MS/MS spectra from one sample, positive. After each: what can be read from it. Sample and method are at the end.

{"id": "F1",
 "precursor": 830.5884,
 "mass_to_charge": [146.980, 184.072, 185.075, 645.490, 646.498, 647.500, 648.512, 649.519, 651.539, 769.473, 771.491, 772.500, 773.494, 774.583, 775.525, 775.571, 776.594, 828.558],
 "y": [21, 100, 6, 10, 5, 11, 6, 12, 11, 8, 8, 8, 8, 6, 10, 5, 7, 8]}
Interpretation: Best ion formula, uncertain: C45H85NO10P+. tR 513 s.
Peak formulas, by exact mass: 646.498 C39H68NO6+

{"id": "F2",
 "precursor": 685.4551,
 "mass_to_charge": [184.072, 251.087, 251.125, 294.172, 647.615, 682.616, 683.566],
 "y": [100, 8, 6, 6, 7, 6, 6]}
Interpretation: Tentatively the lipid PC 28:5 (C36H62NO8P, [M+NH4]+). tR 624 s.
Peak formulas, by exact mass: 294.172 C16H24NO4+

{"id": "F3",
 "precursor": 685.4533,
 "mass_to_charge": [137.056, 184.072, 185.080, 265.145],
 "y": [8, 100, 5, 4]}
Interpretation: C36H66N2O8P+; most likely C36H62NO8P as [M+NH4]+. No structure assigned. tR 597 s.
Peak formulas, by exact mass: 185.080 C9H13O4+; 137.056 C3H9N2O4+

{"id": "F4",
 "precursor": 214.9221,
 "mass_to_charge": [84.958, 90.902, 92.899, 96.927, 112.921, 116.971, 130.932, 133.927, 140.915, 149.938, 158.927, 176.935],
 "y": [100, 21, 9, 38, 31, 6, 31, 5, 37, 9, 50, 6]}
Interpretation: Reads as inorganic or metal-containing ion. tR 737 s.

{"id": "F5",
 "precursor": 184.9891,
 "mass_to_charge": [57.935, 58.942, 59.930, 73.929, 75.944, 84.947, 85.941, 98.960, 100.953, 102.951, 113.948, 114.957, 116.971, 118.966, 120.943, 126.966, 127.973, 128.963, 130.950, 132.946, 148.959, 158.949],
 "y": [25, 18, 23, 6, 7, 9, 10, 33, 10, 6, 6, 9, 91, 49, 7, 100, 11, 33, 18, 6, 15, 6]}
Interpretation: Reads as inorganic or metal-containing ion. tR 733 s.

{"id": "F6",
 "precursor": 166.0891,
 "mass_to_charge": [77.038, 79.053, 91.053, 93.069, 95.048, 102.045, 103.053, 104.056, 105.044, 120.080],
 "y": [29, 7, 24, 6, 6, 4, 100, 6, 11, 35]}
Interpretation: Tentatively Phenylalanine, NC(Cc1ccccc1)C(=O)O or a related isomer (C9H11NO2, [M+H]+). tR 32 s.
Possible structures for C9H11NO2 [M+H]+ (probability): Phenylalanine, NC(Cc1ccccc1)C(=O)O, p=35%; other, p=65%
Peak formulas, by exact mass: 120.080 C8H10N+ loss of CH2O2; 103.053 C8H7+ loss of CH5NO2; 95.048 C6H7O+ loss of C3H5NO; 93.069 C7H9+ loss of C2H3NO2; 91.053 C7H7+ loss of C2H5NO2; 79.053 C6H7+ loss of C3H5NO2; 77.038 C6H5+ loss of C3H7NO2

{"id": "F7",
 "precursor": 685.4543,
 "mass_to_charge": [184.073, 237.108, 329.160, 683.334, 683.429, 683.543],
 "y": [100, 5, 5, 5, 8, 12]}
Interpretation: Tentatively the lipid PC 28:5 (C36H62NO8P, [M+NH4]+). tR 623 s.

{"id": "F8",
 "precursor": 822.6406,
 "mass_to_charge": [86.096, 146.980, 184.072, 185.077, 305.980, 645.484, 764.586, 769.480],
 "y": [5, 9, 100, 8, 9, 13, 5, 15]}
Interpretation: Tentatively the lipid PC O-40:5 (C48H88NO7P, [M+H]+). This scan alone may not settle the call. tR 563 s.
Peak formulas, by exact mass: 764.586 C45H83NO6P+ loss of C3H6O; 645.484 C36H70O7P+; 86.096 C5H12N+

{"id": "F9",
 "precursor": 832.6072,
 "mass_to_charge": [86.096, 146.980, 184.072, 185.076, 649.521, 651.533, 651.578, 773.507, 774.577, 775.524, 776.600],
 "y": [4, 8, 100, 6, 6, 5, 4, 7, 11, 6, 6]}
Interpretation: Tentatively the lipid PS 39:1 (C45H86NO10P, [M+H]+). This scan alone may not settle the call. tR 539 s.
Peak formulas, by exact mass: 86.096 C5H12N+

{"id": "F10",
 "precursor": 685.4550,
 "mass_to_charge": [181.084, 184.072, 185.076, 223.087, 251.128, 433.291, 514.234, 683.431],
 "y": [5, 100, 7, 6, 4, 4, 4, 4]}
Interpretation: Tentatively the lipid PC 28:5 (C36H62NO8P, [M+NH4]+). This scan alone may not settle the call. tR 599 s.
Peak formulas, by exact mass: 181.084 C10H13O3+

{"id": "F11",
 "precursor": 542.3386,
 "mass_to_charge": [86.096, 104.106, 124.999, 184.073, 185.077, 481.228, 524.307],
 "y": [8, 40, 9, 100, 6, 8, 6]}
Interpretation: Tentatively the lipid LPC 17:0;O2 (C25H52NO9P, [M+H]+). tR 358 s.
Peak formulas, by exact mass: 124.999 C2H6O4P+; 104.106 C5H14NO+; 86.096 C5H12N+

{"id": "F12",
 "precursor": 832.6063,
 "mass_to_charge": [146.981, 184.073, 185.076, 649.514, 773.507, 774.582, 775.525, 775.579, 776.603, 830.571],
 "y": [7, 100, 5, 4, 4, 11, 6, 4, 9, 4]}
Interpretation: Tentatively the lipid PS 39:1 (C45H86NO10P, [M+H]+). tR 532 s.
Peak formulas, by exact mass: 775.579 C43H84O9P+ loss of C2H3NO

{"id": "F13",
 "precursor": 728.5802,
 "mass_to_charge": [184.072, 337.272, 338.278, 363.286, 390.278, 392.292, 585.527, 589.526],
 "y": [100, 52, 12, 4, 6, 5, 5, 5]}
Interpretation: Tentatively the lipid SM 36:3;O2 (C41H79N2O6P, [M+H]+). The selected precursor is its M+1 isotope peak. tR 581 s.

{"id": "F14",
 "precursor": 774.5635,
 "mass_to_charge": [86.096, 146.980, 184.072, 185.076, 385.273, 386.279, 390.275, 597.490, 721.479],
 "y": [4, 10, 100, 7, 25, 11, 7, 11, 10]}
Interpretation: Best ion formula, uncertain: C42H81NO9P+. tR 497 s.
Peak formulas, by exact mass: 86.096 C5H12N+

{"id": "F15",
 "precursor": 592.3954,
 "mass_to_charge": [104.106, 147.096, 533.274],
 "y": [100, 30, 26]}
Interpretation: Best ion formula, uncertain: C30H59NO8P+. tR 407 s.
Peak formulas, by exact mass: 104.106 C5H14NO+

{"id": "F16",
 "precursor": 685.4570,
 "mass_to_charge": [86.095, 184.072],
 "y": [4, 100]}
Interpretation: Tentatively the lipid PC 28:5 (C36H62NO8P, [M+NH4]+). tR 601 s.
Peak formulas, by exact mass: 86.095 C5H12N+

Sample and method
Species: Homo sapiens
MS platform: maXis
Study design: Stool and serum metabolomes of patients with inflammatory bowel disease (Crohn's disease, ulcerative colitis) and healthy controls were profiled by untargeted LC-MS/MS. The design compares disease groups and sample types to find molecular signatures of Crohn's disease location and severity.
Clinical group: inflammatory bowel disease
Material: blood serum
Data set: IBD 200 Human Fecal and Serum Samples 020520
Tags: human, fecal, IBD
